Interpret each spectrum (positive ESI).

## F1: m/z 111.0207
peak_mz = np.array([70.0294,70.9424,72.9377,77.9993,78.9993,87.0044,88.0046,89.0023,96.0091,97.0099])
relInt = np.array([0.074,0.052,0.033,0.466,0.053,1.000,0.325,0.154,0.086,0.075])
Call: Fragments with one fitting formula: 96.0091 C4H2NO2+. Eluted at 6.5 min.

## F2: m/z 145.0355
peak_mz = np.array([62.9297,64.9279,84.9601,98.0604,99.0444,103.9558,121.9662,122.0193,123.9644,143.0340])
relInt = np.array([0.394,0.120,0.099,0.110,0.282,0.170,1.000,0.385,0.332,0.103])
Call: Reads as inorganic or metal-containing ion. A better scan would help confirm this. Eluted at 6.5 min.

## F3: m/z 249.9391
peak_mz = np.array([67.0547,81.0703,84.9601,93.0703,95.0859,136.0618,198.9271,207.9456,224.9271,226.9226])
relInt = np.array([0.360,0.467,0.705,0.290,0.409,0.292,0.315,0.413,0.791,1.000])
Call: Reads as inorganic or metal-containing ion. A better scan would help confirm this. Eluted at 6.5 min.

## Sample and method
Organism or sample type: Mus musculus
Acquired on: Q Exactive Plus
Study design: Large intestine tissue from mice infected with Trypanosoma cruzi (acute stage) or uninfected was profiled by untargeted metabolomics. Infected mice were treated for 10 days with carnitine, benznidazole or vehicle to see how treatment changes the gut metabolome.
Sample: intestine segment position: A; treatment: vehicle; material: large intestine tissue; time: 10 days of treatment; health: acute Chagas disease (T. cruzi infected)
Data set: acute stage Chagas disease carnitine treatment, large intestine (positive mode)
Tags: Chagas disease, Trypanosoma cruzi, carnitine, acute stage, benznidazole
